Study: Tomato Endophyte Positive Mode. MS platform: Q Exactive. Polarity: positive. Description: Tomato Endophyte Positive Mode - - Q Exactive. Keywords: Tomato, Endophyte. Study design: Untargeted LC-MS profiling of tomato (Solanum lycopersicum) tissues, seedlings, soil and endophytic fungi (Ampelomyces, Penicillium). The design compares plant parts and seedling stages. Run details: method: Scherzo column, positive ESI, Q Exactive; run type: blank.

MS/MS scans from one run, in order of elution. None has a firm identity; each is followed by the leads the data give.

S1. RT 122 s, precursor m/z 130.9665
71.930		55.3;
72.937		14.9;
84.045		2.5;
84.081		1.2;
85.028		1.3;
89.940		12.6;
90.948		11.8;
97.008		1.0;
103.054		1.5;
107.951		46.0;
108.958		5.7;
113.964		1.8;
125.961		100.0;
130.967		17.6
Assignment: Likely inorganic or metal-containing ion. (p = 0.80)

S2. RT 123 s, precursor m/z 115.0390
70.066		3.2;
70.958		1.4;
71.013		1.3;
71.930		2.1;
72.937		4.4;
73.029		2.4 (C3H5O2+);
73.938		2.3;
73.945		1.7;
74.938		9.5;
85.029		1.6 (C4H5O2+);
87.008		16.3 (C3H3O3+);
87.044		35.0 (C4H7O2+);
88.969		9.3;
90.948		4.9;
91.948		1.9;
92.948		8.5;
93.037		0.7;
97.029		6.0 (C5H5O2+);
98.060		0.5;
105.935		3.0;
106.979		4.1;
108.958		2.6;
109.959		1.6;
110.959		4.1;
115.039		100.0 (precursor)
Assignment: Likely formula C5H6O3 ([M+H]+, ion C5H7O3+). This scan alone may not settle the call. (p = 0.80).
Possible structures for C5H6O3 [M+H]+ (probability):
  4-hydroxy-2,3-dihydropyran-6-one, O=C1C=C(O)CCO1 0.08
  2,3-dihydro-1,4-dioxepin-5-one, O=C1C=COCCO1 0.04
  CC1=C(O)C(=O)CO1 0.04
  none of these 0.84

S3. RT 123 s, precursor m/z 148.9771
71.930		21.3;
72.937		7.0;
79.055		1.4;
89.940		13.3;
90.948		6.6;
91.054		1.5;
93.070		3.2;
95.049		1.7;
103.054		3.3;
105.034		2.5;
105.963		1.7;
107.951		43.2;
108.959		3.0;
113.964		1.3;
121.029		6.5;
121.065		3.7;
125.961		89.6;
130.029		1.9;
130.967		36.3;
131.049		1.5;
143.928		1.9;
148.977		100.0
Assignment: Reads as iron adduct ion (FeC2H7NO3+). (p = 0.97)

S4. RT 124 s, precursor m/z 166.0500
80.050		2.4 (C5H6N+);
94.065		0.7 (C6H8N+);
95.049		10.5 (C6H7O+);
96.045		0.6 (C5H6NO+);
103.055		0.6;
107.037		1.5 (C6H5NO+•);
108.044		4.0 (C6H6NO+);
110.060		12.3 (C6H8NO+);
114.971		1.1;
119.951		1.2;
120.081		13.6;
122.060		5.4 (C7H8NO+);
123.044		4.9 (C7H7O2+);
124.076		1.5;
136.076		3.0;
138.055		6.0 (C7H8NO2+);
138.092		2.3;
142.967		7.8;
148.076		3.1;
151.027		5.9 (C7H5NO3+•);
151.038		0.8;
161.030		0.6;
166.050		100.0 (precursor)
Assignment: Likely formula C8H7NO3 ([M+H]+, ion C8H8NO3+). (p = 0.87).
Possible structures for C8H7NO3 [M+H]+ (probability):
  Coixol, COc1ccc2nc(O)oc2c1 0.45
  5-methoxy-3H-1,3-benzoxazol-2-one, COc1ccc2oc(=O)[nH]c2c1 0.11
  none of these 0.44

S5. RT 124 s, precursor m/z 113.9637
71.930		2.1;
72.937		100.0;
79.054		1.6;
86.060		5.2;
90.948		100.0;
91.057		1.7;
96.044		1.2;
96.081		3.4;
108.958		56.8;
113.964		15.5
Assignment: Reads as iron adduct ion (FeC2H4NO+). (p = 0.97)

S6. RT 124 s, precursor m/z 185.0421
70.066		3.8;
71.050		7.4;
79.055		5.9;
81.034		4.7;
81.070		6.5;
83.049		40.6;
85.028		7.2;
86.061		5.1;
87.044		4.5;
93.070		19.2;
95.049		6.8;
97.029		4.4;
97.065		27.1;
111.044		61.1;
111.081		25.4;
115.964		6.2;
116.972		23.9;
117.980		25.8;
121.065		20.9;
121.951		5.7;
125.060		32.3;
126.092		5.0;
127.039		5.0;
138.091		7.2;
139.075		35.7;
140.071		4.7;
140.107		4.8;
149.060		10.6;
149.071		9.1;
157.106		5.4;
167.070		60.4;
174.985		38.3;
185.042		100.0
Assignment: Ion formula probably C6H10NaO5+.

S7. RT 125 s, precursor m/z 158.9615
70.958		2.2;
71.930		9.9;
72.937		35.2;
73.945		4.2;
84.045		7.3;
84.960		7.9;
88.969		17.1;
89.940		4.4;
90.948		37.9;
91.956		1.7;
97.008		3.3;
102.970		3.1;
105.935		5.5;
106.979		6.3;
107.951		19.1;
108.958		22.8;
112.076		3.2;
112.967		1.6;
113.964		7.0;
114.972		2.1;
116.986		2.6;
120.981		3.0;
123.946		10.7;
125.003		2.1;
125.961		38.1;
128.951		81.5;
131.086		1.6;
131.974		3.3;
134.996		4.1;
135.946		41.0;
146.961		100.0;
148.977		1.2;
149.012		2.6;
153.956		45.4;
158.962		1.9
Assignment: Likely inorganic or metal-containing ion. (p = 0.80)

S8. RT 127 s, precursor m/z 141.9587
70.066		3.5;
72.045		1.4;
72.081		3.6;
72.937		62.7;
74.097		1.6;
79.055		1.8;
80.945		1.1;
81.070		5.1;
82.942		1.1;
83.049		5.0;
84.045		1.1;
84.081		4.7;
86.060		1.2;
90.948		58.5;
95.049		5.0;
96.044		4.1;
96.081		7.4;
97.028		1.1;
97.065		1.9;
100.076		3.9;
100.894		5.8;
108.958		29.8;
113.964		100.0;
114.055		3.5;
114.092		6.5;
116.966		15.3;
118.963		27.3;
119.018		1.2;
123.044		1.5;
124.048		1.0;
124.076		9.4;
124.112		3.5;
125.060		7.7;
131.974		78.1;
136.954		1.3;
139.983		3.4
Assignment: Likely inorganic or metal-containing ion. (p = 0.80)

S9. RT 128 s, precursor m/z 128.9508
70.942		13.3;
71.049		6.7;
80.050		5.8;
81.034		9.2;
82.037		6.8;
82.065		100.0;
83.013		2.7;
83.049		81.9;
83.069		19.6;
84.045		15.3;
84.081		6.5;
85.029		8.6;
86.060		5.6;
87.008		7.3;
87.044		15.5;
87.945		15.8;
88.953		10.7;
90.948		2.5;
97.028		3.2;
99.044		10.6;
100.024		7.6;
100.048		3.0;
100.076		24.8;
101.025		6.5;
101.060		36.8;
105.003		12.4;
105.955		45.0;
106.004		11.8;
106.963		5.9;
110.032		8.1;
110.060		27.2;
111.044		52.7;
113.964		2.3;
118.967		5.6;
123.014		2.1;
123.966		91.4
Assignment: Formula: undetermined. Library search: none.

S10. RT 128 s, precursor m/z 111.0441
70.942		3.0;
82.041		3.2;
82.053		3.9;
83.049		87.2 (C5H7O+);
85.029		1.1;
88.004		2.4;
88.952		1.7;
93.034		3.7 (C6H5O+);
93.070		4.1;
94.029		1.6;
97.009		3.3;
101.025		3.7;
106.004		6.3;
111.044		100.0 (precursor)
Assignment: Likely formula C6H6O2 ([M+H]+, ion C6H7O2+). (p = 0.82).
Possible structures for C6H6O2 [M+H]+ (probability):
  Hydroquinone, Oc1ccc(O)cc1 0.09
  Resorcinol, Oc1cccc(O)c1 0.06
  Catechol, Oc1ccccc1O 0.06
  5-Methylfurfural, Cc1ccc(C=O)o1 0.04
  none of these 0.75

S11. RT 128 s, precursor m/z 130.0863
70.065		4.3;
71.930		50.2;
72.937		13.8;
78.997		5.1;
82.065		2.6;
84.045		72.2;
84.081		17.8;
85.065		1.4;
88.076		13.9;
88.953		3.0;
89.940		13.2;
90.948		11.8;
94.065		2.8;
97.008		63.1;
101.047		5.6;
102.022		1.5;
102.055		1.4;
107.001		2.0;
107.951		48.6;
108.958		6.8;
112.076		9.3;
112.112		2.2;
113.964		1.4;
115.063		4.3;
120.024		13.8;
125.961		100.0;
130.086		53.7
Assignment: Likely formula C6H11NO2 ([M+H]+, ion C6H12NO2+). Much of the strong signal is not assigned to this ion.

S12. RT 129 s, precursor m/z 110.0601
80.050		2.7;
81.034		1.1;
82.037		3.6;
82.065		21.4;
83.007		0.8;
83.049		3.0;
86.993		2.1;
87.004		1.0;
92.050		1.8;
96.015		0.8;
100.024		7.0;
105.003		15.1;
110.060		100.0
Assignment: Ion formula C6H8NO+; adduct and structure open.

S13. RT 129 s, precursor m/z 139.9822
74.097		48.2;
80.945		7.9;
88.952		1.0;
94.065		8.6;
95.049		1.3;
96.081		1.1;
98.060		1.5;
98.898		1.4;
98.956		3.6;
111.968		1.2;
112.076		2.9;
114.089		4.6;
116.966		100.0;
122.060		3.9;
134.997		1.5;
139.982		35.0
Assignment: Likely inorganic or metal-containing ion. This scan alone may not settle the call. (p = 0.78)

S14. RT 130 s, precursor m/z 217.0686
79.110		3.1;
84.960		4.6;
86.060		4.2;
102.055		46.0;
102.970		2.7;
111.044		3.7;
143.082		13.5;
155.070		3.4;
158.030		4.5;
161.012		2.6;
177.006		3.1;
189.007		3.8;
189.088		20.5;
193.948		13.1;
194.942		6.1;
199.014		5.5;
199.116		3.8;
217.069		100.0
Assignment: Ion formula probably C7H14NaO6+. The call may need more than this one scan.

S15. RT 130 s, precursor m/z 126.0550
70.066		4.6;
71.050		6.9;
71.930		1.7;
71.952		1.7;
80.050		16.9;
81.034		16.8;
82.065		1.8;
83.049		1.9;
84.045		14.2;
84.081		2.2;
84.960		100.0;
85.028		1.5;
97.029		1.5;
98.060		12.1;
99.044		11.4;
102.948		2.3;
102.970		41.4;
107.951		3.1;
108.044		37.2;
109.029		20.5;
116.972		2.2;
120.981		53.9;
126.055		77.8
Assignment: Likely formula C6H7NO2 ([M+H]+, ion C6H8NO2+).
